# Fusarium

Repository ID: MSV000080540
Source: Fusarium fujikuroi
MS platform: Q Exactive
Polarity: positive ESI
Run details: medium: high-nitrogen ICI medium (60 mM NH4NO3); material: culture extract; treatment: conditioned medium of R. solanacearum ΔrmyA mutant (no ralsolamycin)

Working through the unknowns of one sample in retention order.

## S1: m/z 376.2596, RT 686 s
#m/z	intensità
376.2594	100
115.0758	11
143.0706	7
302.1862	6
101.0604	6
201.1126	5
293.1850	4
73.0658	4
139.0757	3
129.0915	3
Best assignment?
Ion C21H34N3O3+, likely [M+H]+ of C21H33N3O3; structure open.
Ranked candidates for C21H33N3O3 [M+H]+: CC(C)(C)C(=O)Nc1cc(NC(=O)C(C)(C)C)cc(NC(=O)C(C)(C)C)c1 0.13 | not listed 0.87
Peak assignments: 376.2594 C21H34N3O3+ precursor | 302.1862 C17H24N3O2+ loss of C4H10O | 139.0757 C8H11O2+ | 129.0915 C7H13O2+ | 115.0758 C6H11O2+ | 101.0604 C5H9O2+ | 73.0658 C4H9O+

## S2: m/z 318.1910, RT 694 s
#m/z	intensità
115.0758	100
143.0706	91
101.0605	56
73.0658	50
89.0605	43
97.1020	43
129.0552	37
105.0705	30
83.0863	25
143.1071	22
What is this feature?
Ion C15H28NO6+, likely [M+NH4]+ of C15H24O6; structure open.
Peak assignments: 143.1071 C8H15O2+ | 129.0552 C6H9O3+ | 115.0758 C6H11O2+ | 105.0705 C8H9+ | 101.0605 C5H9O2+ | 97.1020 C7H13+ | 89.0605 C4H9O2+ | 83.0863 C6H11+ | 73.0658 C4H9O+

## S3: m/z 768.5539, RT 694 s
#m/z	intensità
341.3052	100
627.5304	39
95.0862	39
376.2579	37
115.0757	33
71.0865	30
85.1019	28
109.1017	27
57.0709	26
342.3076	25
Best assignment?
Probably PE 38:4, C43H78NO8P, as [M+H]+.
Peak assignments: 341.3052 C21H41O3+ | 115.0757 C6H11O2+ | 109.1017 C8H13+ | 95.0862 C7H11+ | 85.1019 C6H13+ | 71.0865 C5H11+ | 57.0709 C4H9+

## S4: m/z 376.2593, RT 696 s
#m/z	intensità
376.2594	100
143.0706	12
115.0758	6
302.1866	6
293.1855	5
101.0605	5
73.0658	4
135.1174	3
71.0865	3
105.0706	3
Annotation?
Tentative formulas, best first: C21H34N3O3+ (76% of fragment height). If right, neutral C21H33N3O3, [M+H]+. Under C21H34N3O3+: fragments: 302.1866 C17H24N3O2+, 293.1855 C16H25N2O3+, 135.1174 C10H15+, 115.0758 C6H11O2+, 105.0706 C8H9+, 101.0605 C5H9O2+, 73.0658 C4H9O+, 71.0865 C5H11+. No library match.

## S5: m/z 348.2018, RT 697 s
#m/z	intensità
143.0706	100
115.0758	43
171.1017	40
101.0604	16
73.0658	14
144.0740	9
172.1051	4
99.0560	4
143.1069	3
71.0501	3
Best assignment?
Ion C16H30NO7+, likely [M+NH4]+ of C16H26O7; structure open.
Peak assignments: 171.1017 C9H15O3+ | 115.0758 C6H11O2+ | 101.0604 C5H9O2+ | 73.0658 C4H9O+

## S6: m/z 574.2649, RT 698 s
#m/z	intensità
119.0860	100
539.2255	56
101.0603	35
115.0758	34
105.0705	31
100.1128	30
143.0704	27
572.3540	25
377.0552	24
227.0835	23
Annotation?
Small ions: 119.0860 C9H11+, 105.0705 C8H9+, 100.1128 C6H14N+. Formula: undetermined. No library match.

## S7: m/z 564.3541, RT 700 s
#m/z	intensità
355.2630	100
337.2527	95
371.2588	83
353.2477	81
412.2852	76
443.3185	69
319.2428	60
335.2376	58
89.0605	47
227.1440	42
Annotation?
Ion C31H50NO8+, likely [M+H]+ of C31H49NO8; structure open.
Ranked candidates for C31H49NO8 [M+H]+: CC(=O)CCC(=O)OC1CCC2(C)C(C1)CC(O)C1C2CC(O)C2(C)C(C(C)CCC(=O)NCC(=O)O)CCC12 (in silico) 0.12 | CC(=O)CCC(=O)OC1CC2C(C(O)CC3CC(O)CCC32C)C2CCC(C(C)CCC(=O)NCC(=O)O)C12C (in silico) 0.03 | not listed 0.85
Peak assignments: 443.3185 C28H43O4+ | 412.2852 C26H38NO3+ | 371.2588 C24H35O3+ | 355.2630 C24H35O2+ | 353.2477 C24H33O2+ | 337.2527 C24H33O+ | 227.1440 C16H19O+

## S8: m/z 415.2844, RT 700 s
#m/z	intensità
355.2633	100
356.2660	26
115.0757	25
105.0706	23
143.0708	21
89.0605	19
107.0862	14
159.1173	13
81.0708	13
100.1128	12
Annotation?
Best ion formula, uncertain: C26H39O4+.
Ranked candidates for C26H38O4 [M+H]+: CC(=O)OC1CCC2(C)C(=CCC3C2CCC2(C)C3CCC2C2(C)CCC(=O)O2)C1 0.38 | not listed 0.62
Peak assignments: 355.2633 C24H35O2+ loss of C2H4O2 | 159.1173 C12H15+ | 115.0757 C6H11O2+ | 107.0862 C8H11+ | 105.0706 C8H9+ | 81.0708 C6H9+

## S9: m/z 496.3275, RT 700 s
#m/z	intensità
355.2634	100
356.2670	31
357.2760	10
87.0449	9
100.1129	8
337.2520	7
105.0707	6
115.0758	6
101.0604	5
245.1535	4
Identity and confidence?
Tentatively CC(=O)C(=O)OC1CCC2(C)C(C1)CC(O)C1C2CC(O)C2(C)C(C(C)CCC(=O)O)CCC12 or a related isomer (C27H42O7, [M+NH4]+).
Ranked candidates for C27H42O7 [M+NH4]+: CC(=O)C(=O)OC1CCC2(C)C(C1)CC(O)C1C2CC(O)C2(C)C(C(C)CCC(=O)O)CCC12 0.36 | COC(=O)CCC(C)C1CCC2C3C(OC=O)CC4CC(O)CCC4(C)C3CC(OC=O)C12C 0.03 | not listed 0.61
Peak assignments: 355.2634 C24H35O2+ | 337.2520 C24H33O+ | 245.1535 C16H21O2+ | 115.0758 C6H11O2+ | 105.0707 C8H9+ | 101.0604 C5H9O2+ | 87.0449 C4H7O2+

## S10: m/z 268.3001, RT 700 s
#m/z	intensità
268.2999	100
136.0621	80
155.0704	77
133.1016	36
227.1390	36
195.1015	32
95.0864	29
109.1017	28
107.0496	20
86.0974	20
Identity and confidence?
Ion C18H38N+, likely [M+H]+ of C18H37N; structure open. Some main peaks are unassigned, so the spectrum may be mixed.

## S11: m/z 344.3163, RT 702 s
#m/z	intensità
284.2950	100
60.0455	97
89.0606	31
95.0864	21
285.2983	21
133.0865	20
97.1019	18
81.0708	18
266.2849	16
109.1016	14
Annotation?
A weak lead: Cer 20:0;O2, C20H41NO3, [M+H]+.
Peak assignments: 284.2950 C18H38NO+ loss of C2H4O2 | 266.2849 C18H36N+ loss of C2H6O3 | 109.1016 C8H13+ | 97.1019 C7H13+ | 95.0864 C7H11+ | 81.0708 C6H9+ | 60.0455 C2H6NO+

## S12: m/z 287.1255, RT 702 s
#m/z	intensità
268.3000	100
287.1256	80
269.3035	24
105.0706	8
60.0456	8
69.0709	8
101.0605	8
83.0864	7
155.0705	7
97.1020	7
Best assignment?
Best ion formula, uncertain: C15H20NaO4+. Some main peaks are unassigned, so the spectrum may be mixed.

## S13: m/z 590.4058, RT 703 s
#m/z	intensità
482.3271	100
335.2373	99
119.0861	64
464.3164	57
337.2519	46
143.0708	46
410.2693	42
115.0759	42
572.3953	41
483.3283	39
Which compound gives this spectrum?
Best ion formula, uncertain: C34H56NO7+.
Peak assignments: 572.3953 C34H54NO6+ loss of H2O | 482.3271 C27H46O7+• | 464.3164 C27H44O6+• | 410.2693 C23H38O6+• | 337.2519 C24H33O+ | 119.0861 C9H11+ | 115.0759 C6H11O2+

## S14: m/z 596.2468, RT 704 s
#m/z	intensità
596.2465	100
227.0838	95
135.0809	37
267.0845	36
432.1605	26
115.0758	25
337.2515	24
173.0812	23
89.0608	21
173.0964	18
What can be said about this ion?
Small ions: 89.0608 C4H9O2+. Tentative formulas, best first: C30H39NNaO10+ (96% of fragment height). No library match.

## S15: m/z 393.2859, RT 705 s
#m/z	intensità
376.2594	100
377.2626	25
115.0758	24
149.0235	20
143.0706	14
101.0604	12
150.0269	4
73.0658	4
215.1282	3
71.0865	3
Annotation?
Best ion formula, uncertain: C21H37N4O3+.
Ranked candidates for C21H33N3O3 [M+NH4]+: CC(C)(C)C(=O)Nc1cc(NC(=O)C(C)(C)C)cc(NC(=O)C(C)(C)C)c1 0.25 | not listed 0.75
Peak assignments: 376.2594 C21H34N3O3+ loss of NH3 | 149.0235 C8H5O3+ | 115.0758 C6H11O2+ | 101.0604 C5H9O2+

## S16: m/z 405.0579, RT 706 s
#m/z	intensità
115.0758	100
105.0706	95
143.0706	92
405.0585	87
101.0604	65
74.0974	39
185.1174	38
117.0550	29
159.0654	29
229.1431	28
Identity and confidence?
Small ions: 117.0550 C5H9O3+, 105.0706 C8H9+, 74.0974 C4H12N+. Tentative formulas, best first: C14H17N2O10S+ (95% of fragment height); C18H17N2O5S2+ (95% of fragment height). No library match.

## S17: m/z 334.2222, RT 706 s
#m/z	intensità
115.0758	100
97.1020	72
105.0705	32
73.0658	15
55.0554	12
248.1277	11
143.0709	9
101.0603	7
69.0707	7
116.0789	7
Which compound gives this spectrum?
Ion C16H32NO6+, likely [M+NH4]+ of C16H28O6; structure open.
Peak assignments: 115.0758 C6H11O2+ | 105.0705 C8H9+ | 101.0603 C5H9O2+ | 97.1020 C7H13+ | 73.0658 C4H9O+ | 69.0707 C5H9+ | 55.0554 C4H7+

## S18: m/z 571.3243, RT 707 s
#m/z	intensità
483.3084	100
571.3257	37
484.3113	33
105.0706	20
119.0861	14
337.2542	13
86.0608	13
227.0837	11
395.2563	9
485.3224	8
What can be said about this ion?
Small ions: 119.0861 C9H11+, 105.0706 C8H9+, 86.0608 C4H8NO+. Formula: undetermined. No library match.

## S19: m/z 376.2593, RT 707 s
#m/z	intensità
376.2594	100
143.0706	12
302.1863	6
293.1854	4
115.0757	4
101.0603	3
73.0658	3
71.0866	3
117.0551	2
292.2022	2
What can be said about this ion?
Tentatively CC(C)(C)C(=O)Nc1cc(NC(=O)C(C)(C)C)cc(NC(=O)C(C)(C)C)c1 or a related isomer (C21H33N3O3, [M+H]+).
Ranked candidates for C21H33N3O3 [M+H]+: CC(C)(C)C(=O)Nc1cc(NC(=O)C(C)(C)C)cc(NC(=O)C(C)(C)C)c1 0.34 | not listed 0.66
Peak assignments: 376.2594 C21H34N3O3+ precursor | 302.1863 C17H24N3O2+ loss of C4H10O | 293.1854 C16H25N2O3+ loss of C5H9N | 292.2022 C16H26N3O2+ loss of C5H8O | 117.0551 C5H9O3+ | 115.0757 C6H11O2+ | 101.0603 C5H9O2+ | 73.0658 C4H9O+ | 71.0866 C5H11+

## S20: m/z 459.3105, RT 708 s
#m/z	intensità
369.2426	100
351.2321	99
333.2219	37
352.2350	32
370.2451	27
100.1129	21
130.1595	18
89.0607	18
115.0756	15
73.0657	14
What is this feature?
Best ion formula, uncertain: C28H43O5+.

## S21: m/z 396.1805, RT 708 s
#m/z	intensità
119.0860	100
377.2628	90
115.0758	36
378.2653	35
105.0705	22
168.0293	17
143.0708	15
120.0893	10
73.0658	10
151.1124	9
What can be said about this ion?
Best ion formula, uncertain: C23H26NO5+. This scan alone may not settle the call.
Peak assignments: 168.0293 C7H6NO4+ | 151.1124 C10H15O+ | 119.0860 C9H11+ | 115.0758 C6H11O2+ | 105.0705 C8H9+ | 73.0658 C4H9O+

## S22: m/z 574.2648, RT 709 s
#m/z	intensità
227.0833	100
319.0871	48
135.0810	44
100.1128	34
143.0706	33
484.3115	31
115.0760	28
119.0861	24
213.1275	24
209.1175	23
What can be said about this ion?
Small ions: 119.0861 C9H11+, 100.1128 C6H14N+. Formula: undetermined. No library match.

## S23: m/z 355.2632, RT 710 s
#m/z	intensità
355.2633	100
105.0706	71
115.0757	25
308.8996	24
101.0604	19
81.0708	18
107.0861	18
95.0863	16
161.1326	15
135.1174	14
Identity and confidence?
Ion C24H35O2+, likely [M+H-2H2O]+ of C24H38O4; structure open.
Peak assignments: 355.2633 C24H35O2+ precursor | 161.1326 C12H17+ | 135.1174 C10H15+ | 115.0757 C6H11O2+ | 107.0861 C8H11+ | 105.0706 C8H9+ | 101.0604 C5H9O2+ | 95.0863 C7H11+ | 81.0708 C6H9+

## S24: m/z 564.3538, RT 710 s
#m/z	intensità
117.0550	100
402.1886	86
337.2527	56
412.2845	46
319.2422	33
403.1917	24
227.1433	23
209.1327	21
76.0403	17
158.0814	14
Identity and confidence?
Ion C31H50NO8+, likely [M+H]+ of C31H49NO8; structure open.
Peak assignments: 412.2845 C26H38NO3+ | 337.2527 C24H33O+ | 227.1433 C16H19O+ | 209.1327 C16H17+ | 158.0814 C7H12NO3+ | 117.0550 C5H9O3+ | 76.0403 C2H6NO2+

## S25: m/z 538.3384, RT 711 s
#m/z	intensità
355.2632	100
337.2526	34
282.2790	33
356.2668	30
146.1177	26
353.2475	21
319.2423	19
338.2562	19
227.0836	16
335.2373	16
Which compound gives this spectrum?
Best ion formula, uncertain: C29H48NO8+.
Peak assignments: 355.2632 C24H35O2+ | 338.2562 C16H36NO6+ | 282.2790 C18H36NO+ | 146.1177 C7H16NO2+

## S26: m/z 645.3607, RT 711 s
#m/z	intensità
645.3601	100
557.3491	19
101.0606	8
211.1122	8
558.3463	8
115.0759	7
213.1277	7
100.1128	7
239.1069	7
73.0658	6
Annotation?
Best ion formula, uncertain: C34H54NaO10+.
Peak assignments: 645.3601 C34H54NaO10+ precursor | 239.1069 C16H15O2+ | 213.1277 C15H17O+ | 211.1122 C15H15O+ | 115.0759 C6H11O2+ | 101.0606 C5H9O2+ | 73.0658 C4H9O+

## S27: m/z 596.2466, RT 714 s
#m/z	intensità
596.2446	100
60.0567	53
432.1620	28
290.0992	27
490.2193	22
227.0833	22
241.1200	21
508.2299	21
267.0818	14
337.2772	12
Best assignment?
Tentative formulas, best first: C30H39NNaO10+ (100% of fragment height). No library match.

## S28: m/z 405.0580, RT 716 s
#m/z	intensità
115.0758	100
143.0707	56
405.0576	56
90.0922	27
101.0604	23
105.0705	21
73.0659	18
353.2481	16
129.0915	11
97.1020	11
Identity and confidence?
Best ion formula, uncertain: C20H14NaO8+. This scan alone may not settle the call.

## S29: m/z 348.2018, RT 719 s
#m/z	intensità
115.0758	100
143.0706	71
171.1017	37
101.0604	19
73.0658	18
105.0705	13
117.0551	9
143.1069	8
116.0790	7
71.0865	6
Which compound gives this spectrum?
Ion C16H30NO7+, likely [M+NH4]+ of C16H26O7; structure open.
Peak assignments: 171.1017 C9H15O3+ | 143.1069 C8H15O2+ | 117.0551 C5H9O3+ | 115.0758 C6H11O2+ | 105.0705 C8H9+ | 101.0604 C5H9O2+ | 73.0658 C4H9O+ | 71.0865 C5H11+

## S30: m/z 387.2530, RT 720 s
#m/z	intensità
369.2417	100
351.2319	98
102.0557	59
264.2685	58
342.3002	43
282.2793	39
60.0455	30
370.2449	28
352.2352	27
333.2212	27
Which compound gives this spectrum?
Ion C24H35O4+, likely [M+H]+ of C24H34O4; structure open. Some main peaks are unassigned, so the spectrum may be mixed.
